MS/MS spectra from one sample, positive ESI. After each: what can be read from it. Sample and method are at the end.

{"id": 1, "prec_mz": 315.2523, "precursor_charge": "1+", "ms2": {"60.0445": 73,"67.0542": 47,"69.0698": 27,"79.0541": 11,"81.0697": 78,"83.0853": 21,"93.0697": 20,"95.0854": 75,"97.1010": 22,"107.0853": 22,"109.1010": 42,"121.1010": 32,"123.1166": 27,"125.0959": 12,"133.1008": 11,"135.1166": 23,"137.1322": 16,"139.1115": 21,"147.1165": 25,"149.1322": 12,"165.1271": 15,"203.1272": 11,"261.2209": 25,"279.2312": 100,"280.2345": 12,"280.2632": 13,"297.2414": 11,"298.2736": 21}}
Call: Tentatively the lipid FA 18:1;O2 (C18H34O4, [M+H]+). It comes off at 5.8 min.
Peaks:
  m/z 67.0542 C5H7+
  m/z 69.0698 C5H9+
  m/z 79.0541 C6H7+
  m/z 81.0697 C6H9+
  m/z 83.0853 C6H11+
  m/z 93.0697 C7H9+
  m/z 95.0854 C7H11+
  m/z 97.1010 C7H13+
  m/z 107.0853 C8H11+
  m/z 109.1010 C8H13+
  m/z 121.1010 C9H13+
  m/z 123.1166 C9H15+
  m/z 125.0959 C8H13O+
  m/z 133.1008 C10H13+
  m/z 135.1166 C10H15+
  m/z 137.1322 C10H17+
  m/z 139.1115 C9H15O+
  m/z 147.1165 C11H15+
  m/z 149.1322 C11H17+
  m/z 165.1271 C11H17O+
  m/z 203.1272 C10H19O4+
  m/z 261.2209 C18H29O+ (loss of 3 H2O)
  m/z 279.2312 C18H31O2+ (loss of 2 H2O)
  m/z 297.2414 C18H33O3+ (loss of H2O)

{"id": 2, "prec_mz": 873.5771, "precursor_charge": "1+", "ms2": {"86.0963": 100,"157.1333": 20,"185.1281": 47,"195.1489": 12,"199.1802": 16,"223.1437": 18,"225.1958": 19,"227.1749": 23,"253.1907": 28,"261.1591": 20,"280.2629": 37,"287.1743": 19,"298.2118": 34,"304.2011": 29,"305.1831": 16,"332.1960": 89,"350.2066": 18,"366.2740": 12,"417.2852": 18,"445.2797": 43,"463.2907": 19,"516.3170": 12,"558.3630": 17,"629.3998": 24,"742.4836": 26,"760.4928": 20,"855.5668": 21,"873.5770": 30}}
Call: Mass differences fit H2O to 855.5668. Low-mass fragments fit 157.1333 C8H17N2O+, 86.0963 C5H12N+. Commonly read as 86.0963 (leucine or isoleucine immonium), though other structures fit. It comes off at 5.9 min.

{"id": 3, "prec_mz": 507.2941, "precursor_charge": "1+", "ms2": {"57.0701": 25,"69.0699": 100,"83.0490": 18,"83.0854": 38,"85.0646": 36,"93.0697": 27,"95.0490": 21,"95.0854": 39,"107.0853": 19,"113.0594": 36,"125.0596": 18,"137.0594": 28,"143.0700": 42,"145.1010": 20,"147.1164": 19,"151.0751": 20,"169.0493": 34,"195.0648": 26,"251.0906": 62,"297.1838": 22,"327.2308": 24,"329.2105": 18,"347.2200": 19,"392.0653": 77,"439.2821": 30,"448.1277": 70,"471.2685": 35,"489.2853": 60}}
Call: Ion C28H43O8+, likely [M+H]+ of C28H42O8; structure open. It comes off at 5.9 min.
Peaks:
  m/z 57.0701 C4H9+
  m/z 69.0699 C5H9+
  m/z 83.0490 C5H7O+
  m/z 83.0854 C6H11+
  m/z 85.0646 C5H9O+
  m/z 93.0697 C7H9+
  m/z 95.0490 C6H7O+
  m/z 95.0854 C7H11+
  m/z 107.0853 C8H11+
  m/z 113.0594 C6H9O2+
  m/z 125.0596 C7H9O2+
  m/z 137.0594 C8H9O2+
  m/z 143.0700 C7H11O3+
  m/z 145.1010 C11H13+
  m/z 147.1164 C11H15+
  m/z 151.0751 C9H11O2+
  m/z 169.0493 C8H9O4+
  m/z 195.0648 C10H11O4+
  m/z 251.0906 C13H15O5+
  m/z 297.1838 C20H25O2+
  m/z 327.2308 C22H31O2+
  m/z 329.2105 C21H29O3+
  m/z 347.2200 C21H31O4+
  m/z 489.2853 C28H41O7+ (loss of H2O)

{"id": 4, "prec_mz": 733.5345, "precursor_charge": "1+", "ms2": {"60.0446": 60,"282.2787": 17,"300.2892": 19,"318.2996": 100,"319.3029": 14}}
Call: Ranked ion formulas (unconfirmed): C42H73N2O8+ 0.53. If C42H73N2O8+: peaks explained: 318.2996 C18H40NO3+, 300.2892 C18H38NO2+, 282.2787 C18H36NO+, 60.0446 C2H6NO+. It comes off at 5.9 min.

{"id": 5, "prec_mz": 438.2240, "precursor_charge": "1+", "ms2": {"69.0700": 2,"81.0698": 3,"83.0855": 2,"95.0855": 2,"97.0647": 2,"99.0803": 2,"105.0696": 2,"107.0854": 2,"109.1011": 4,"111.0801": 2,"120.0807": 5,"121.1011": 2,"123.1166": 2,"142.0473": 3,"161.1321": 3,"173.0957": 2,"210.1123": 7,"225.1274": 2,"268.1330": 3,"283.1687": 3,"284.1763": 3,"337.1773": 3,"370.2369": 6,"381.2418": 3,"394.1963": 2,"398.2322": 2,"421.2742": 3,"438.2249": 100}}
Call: Best ion formula, uncertain: C24H33NNaO5+. It comes off at 5.9 min.
Peaks:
  m/z 69.0700 C5H9+
  m/z 81.0698 C6H9+
  m/z 83.0855 C6H11+
  m/z 95.0855 C7H11+
  m/z 97.0647 C6H9O+
  m/z 99.0803 C6H11O+
  m/z 105.0696 C8H9+
  m/z 107.0854 C8H11+
  m/z 109.1011 C8H13+
  m/z 111.0801 C7H11O+
  m/z 120.0807 C8H10N+
  m/z 121.1011 C9H13+
  m/z 123.1166 C9H15+
  m/z 142.0473 C4H9NNaO3+
  m/z 161.1321 C12H17+
  m/z 173.0957 C12H13O+
  m/z 210.1123 C11H16NO3+
  m/z 225.1274 C16H17O+
  m/z 268.1330 C17H18NO2+
  m/z 283.1687 C19H23O2+
  m/z 284.1763 C19H24O2+•
  m/z 337.1773 C20H26NaO3+
  m/z 370.2369 C23H32NO3+ (loss of CHNaO2)
  m/z 398.2322 C24H32NO4+ (loss of HNaO)
  m/z 438.2249 C24H33NNaO5+ precursor

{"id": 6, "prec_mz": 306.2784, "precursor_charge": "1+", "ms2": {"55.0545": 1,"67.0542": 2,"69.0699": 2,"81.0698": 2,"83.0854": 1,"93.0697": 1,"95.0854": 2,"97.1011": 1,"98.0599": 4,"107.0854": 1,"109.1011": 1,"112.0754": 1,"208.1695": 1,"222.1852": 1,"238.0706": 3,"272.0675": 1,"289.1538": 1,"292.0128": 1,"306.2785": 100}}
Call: Ion C20H36NO+, likely [M+H]+ of C20H35NO; structure open. It comes off at 5.9 min.
Peaks:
  m/z 55.0545 C4H7+
  m/z 67.0542 C5H7+
  m/z 69.0699 C5H9+
  m/z 81.0698 C6H9+
  m/z 83.0854 C6H11+
  m/z 93.0697 C7H9+
  m/z 95.0854 C7H11+
  m/z 97.1011 C7H13+
  m/z 98.0599 C5H8NO+
  m/z 107.0854 C8H11+
  m/z 109.1011 C8H13+
  m/z 112.0754 C6H10NO+
  m/z 208.1695 C13H22NO+ (loss of C7H14)
  m/z 222.1852 C14H24NO+ (loss of C6H12)
  m/z 306.2785 C20H36NO+ precursor
Structure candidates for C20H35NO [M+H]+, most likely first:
  2-[(8Z,11Z)-heptadeca-8,11-dienyl]-4,5-dihydro-1,3-oxazole, CCCCCC=CCC=CCCCCCCCC1=NCCO1 (30%)
  other (70%)

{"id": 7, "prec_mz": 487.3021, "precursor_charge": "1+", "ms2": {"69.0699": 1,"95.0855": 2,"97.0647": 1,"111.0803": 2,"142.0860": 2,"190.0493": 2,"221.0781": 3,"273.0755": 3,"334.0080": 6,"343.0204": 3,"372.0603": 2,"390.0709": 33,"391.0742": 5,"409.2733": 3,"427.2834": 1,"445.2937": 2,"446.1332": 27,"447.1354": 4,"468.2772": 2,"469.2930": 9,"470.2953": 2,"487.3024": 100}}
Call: Ion C27H44NaO6+, likely [M+Na]+ of C27H44O6; structure open. It comes off at 6.0 min.

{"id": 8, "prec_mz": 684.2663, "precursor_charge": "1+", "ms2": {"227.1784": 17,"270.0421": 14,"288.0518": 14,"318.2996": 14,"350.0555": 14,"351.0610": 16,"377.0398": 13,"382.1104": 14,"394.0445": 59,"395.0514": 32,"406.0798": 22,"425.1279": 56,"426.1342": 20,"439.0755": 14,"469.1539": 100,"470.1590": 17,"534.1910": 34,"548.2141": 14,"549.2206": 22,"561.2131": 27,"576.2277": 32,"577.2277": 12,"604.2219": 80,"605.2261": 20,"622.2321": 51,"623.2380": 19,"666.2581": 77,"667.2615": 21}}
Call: Ranked ion formulas (unconfirmed): C39H39N3NaO7+ 0.50. Top candidate: [M+Na]+ of C39H39N3O7. If C39H39N3NaO7+: fragment formulas: 666.2581 C39H37N3NaO6+, 576.2277 C38H30N3O3+, 561.2131 C36H30N2NaO3+, 548.2141 C31H31N3NaO5+, 534.1910 C33H28NO6+, 469.1539 C31H21N2O3+, 425.1279 C29H17N2O2+, 406.0798 C22H13N3NaO4+, 395.0514 C22H12NaO6+, 227.1784 C17H23+. It comes off at 6.0 min.

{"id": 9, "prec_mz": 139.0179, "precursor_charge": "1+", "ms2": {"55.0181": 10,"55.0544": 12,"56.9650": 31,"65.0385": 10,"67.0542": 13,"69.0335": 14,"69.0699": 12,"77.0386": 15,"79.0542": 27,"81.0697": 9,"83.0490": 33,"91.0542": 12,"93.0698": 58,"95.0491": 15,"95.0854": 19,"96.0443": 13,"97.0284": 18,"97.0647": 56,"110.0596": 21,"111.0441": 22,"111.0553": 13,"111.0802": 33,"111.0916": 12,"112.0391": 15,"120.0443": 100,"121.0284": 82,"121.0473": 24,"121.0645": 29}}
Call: Low-mass fragments fit 77.0386 C6H5+, 65.0385 C5H5+. It comes off at 6.0 min.

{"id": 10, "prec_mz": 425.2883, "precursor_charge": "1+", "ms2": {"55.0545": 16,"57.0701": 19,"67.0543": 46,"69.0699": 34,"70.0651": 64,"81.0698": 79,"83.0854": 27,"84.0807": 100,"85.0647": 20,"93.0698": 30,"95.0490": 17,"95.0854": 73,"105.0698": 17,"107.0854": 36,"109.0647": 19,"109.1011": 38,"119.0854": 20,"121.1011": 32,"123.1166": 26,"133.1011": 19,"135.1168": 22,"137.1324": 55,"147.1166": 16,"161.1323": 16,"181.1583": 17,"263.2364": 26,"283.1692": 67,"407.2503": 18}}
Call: Mass differences fit C6H10O5 to 263.2364. Low-mass fragments fit 161.1323 C12H17+, 147.1166 C11H15+, 137.1324 C10H17+, 135.1168 C10H15+, 133.1011 C10H13+, 123.1166 C9H15+, 121.1011 C9H13+, 119.0854 C9H11+, 109.1011 C8H13+, 109.0647 C7H9O+, 107.0854 C8H11+, 105.0698 C8H9+, 95.0854 C7H11+, 95.0490 C6H7O+, 93.0698 C7H9+, 85.0647 C5H9O+, 84.0807 C5H10N+, 83.0854 C6H11+, 81.0698 C6H9+, 70.0651 C4H8N+, 69.0699 C5H9+, 67.0543 C5H7+, 57.0701 C4H9+, 55.0545 C4H7+. Commonly read as 84.0807 (lysine or pipecolate immonium), 70.0651 (proline immonium), though other structures fit. It comes off at 6.0 min.

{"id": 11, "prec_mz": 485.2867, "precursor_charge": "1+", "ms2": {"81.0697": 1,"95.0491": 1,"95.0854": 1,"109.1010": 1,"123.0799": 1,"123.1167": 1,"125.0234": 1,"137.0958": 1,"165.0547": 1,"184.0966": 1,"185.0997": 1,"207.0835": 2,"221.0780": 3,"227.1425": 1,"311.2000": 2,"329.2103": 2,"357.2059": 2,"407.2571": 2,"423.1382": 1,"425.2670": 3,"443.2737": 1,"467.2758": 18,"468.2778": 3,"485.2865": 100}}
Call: Ion C27H42NaO6+, likely [M+Na]+ of C27H42O6; structure open. It comes off at 6.0 min.
Peaks:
  m/z 81.0697 C6H9+
  m/z 95.0491 C6H7O+
  m/z 95.0854 C7H11+
  m/z 109.1010 C8H13+
  m/z 123.0799 C8H11O+
  m/z 123.1167 C9H15+
  m/z 125.0234 C6H5O3+
  m/z 137.0958 C9H13O+
  m/z 165.0547 C9H9O3+
  m/z 221.0780 C10H14NaO4+
  m/z 227.1425 C16H19O+
  m/z 311.2000 C21H27O2+
  m/z 329.2103 C21H29O3+
  m/z 357.2059 C22H29O4+
  m/z 407.2571 C27H35O3+ (loss of H7NaO3)
  m/z 425.2670 C27H37O4+ (loss of H5NaO2)
  m/z 467.2758 C27H40NaO5+ (loss of H2O)
  m/z 485.2865 C27H42NaO6+ precursor

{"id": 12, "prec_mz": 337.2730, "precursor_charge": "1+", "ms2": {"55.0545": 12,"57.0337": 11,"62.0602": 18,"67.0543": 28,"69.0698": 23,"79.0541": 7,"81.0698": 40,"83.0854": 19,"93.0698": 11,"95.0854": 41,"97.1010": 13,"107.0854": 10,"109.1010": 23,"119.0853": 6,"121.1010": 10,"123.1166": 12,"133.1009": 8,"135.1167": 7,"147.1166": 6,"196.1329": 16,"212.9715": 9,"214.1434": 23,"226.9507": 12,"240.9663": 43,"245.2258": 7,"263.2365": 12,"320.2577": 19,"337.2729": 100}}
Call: Composition C21H37O3+; not identified further. It comes off at 6.1 min.
Peaks:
  m/z 55.0545 C4H7+
  m/z 57.0337 C3H5O+
  m/z 67.0543 C5H7+
  m/z 69.0698 C5H9+
  m/z 79.0541 C6H7+
  m/z 81.0698 C6H9+
  m/z 83.0854 C6H11+
  m/z 93.0698 C7H9+
  m/z 95.0854 C7H11+
  m/z 97.1010 C7H13+
  m/z 107.0854 C8H11+
  m/z 109.1010 C8H13+
  m/z 119.0853 C9H11+
  m/z 121.1010 C9H13+
  m/z 123.1166 C9H15+
  m/z 133.1009 C10H13+
  m/z 135.1167 C10H15+
  m/z 147.1166 C11H15+
  m/z 245.2258 C18H29+ (loss of C3H8O3)
  m/z 263.2365 C18H31O+ (loss of C3H6O2)
  m/z 337.2729 C21H37O3+ precursor

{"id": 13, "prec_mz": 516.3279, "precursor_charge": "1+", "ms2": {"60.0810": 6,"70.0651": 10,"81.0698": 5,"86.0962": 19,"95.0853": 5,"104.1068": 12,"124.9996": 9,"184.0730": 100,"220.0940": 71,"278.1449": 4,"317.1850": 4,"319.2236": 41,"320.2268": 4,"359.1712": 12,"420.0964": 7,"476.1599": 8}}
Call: Low-mass fragments fit 104.1068 C5H14NO+, 95.0853 C7H11+, 86.0962 C5H12N+, 81.0698 C6H9+, 70.0651 C4H8N+, 60.0810 C3H10N+. It comes off at 6.1 min.

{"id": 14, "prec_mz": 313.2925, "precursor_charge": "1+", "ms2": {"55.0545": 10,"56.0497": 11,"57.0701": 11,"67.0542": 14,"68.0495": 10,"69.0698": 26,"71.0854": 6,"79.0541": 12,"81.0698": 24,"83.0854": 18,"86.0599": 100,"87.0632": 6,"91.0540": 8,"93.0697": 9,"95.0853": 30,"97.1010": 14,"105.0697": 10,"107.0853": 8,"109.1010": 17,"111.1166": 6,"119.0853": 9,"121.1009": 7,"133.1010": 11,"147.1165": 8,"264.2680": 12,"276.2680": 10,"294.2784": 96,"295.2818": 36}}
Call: Best ion formula, uncertain: C19H38NO2+. The selected precursor is its M+1 isotope peak. It comes off at 6.1 min.

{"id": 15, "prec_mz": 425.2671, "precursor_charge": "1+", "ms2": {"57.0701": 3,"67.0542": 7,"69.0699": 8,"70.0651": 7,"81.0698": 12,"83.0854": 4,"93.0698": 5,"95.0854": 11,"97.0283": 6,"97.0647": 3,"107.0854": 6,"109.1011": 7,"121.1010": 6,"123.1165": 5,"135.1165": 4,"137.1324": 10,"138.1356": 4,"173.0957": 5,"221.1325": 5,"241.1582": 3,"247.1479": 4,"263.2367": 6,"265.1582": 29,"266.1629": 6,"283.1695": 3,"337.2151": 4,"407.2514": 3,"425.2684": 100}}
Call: Low-mass fragments fit 137.1324 C10H17+, 135.1165 C10H15+, 123.1165 C9H15+, 121.1010 C9H13+, 109.1011 C8H13+, 107.0854 C8H11+, 97.0647 C6H9O+, 97.0283 C5H5O2+, 95.0854 C7H11+, 93.0698 C7H9+, 83.0854 C6H11+, 81.0698 C6H9+, 70.0651 C4H8N+, 69.0699 C5H9+, 67.0542 C5H7+, 57.0701 C4H9+. Commonly read as 70.0651 (proline immonium), though other structures fit. It comes off at 6.1 min.

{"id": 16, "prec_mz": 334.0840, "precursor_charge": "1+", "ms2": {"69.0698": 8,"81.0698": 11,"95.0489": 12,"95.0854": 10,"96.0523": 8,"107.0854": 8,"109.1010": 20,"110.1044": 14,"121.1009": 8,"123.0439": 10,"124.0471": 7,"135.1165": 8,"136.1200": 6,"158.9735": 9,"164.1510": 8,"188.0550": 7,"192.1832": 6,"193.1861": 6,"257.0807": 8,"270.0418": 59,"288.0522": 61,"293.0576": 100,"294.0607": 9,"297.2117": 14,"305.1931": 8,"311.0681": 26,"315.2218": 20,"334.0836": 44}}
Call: Low-mass fragments fit 123.0439 C7H7O2+, 121.1009 C9H13+, 109.1010 C8H13+, 107.0854 C8H11+, 95.0854 C7H11+, 95.0489 C6H7O+, 81.0698 C6H9+, 69.0698 C5H9+. It comes off at 6.1 min.

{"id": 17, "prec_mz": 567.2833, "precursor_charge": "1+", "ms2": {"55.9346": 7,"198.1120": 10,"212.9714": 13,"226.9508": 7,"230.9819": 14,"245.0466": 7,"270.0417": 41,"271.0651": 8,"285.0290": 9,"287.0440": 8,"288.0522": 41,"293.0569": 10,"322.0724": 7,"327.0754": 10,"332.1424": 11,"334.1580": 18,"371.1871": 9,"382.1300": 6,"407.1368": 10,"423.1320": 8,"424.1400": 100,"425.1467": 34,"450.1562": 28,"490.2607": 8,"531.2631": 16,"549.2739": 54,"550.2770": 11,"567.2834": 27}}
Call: Mass differences fit H2O to 549.2739, 2 H2O to 531.2631. Ranked ion formulas (unconfirmed): C27H43N4O7S+ 0.37. It comes off at 6.2 min.

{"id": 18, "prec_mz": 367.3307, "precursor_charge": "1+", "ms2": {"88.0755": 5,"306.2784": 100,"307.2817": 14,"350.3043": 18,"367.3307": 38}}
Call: Tentatively N-[2-(2-hydroxyethylamino)ethyl]octadeca-9,12-dienamide, CCCCCC=CCC=CCCCCCCCC(=O)NCCNCCO or a related isomer (C22H42N2O2, [M+H]+). Likely class: Carboximidic acids and derivatives. It comes off at 6.2 min.
Peaks:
  m/z 88.0755 C4H10NO+
  m/z 306.2784 C20H36NO+ (loss of C2H7NO)
  m/z 350.3043 C22H40NO2+ (loss of NH3)
  m/z 367.3307 C22H43N2O2+ precursor
Structure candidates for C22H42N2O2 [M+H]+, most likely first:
  N-[2-(2-hydroxyethylamino)ethyl]octadeca-9,12-dienamide, CCCCCC=CCC=CCCCCCCCC(=O)NCCNCCO (51%)
  other (49%)

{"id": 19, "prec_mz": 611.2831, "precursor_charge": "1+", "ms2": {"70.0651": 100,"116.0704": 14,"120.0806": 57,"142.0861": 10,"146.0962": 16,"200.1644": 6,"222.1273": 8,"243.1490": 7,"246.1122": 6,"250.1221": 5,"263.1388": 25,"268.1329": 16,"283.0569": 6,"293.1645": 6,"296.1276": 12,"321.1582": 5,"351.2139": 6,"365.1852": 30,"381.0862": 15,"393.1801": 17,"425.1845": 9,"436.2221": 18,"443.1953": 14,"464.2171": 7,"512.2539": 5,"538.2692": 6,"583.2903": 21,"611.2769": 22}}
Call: Ion C33H40N4NaO6+, likely [M+Na]+ of C33H40N4O6; structure open. Likely class: Peptidomimetics. Another ion of the same compound would help confirm this. It comes off at 6.2 min.
Peaks:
  m/z 70.0651 C4H8N+
  m/z 116.0704 C5H10NO2+
  m/z 120.0806 C8H10N+
  m/z 142.0861 C7H12NO2+
  m/z 146.0962 C10H12N+
  m/z 200.1644 C11H22NO2+
  m/z 222.1273 C16H16N+
  m/z 243.1490 C15H19N2O+
  m/z 246.1122 C14H16NO3+
  m/z 250.1221 C17H16NO+
  m/z 263.1388 C14H19N2O3+
  m/z 268.1329 C17H18NO2+
  m/z 283.0569 C14H12NaO5+
  m/z 293.1645 C19H21N2O+
  m/z 296.1276 C18H18NO3+
  m/z 321.1582 C20H21N2O2+
  m/z 365.1852 C22H25N2O3+
  m/z 393.1801 C23H25N2O4+
  m/z 425.1845 C27H25N2O3+
  m/z 436.2221 C25H30N3O4+
  m/z 443.1953 C27H27N2O4+
  m/z 464.2171 C26H30N3O5+
  m/z 512.2539 C31H34N3O4+ (loss of C2H6NNaO2)
  m/z 538.2692 C33H36N3O4+ (loss of H4NNaO2)
  m/z 611.2769 C33H40N4NaO6+ precursor

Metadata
Source: Alternaria
Mass spectrometer: Q Exactive
Study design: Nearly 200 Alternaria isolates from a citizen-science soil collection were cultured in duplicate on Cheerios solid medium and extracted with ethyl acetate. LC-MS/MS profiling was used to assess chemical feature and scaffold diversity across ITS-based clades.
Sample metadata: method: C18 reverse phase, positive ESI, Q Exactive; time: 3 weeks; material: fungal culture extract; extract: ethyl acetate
Study: Chemical and Genetic Fungal Diversity
MassIVE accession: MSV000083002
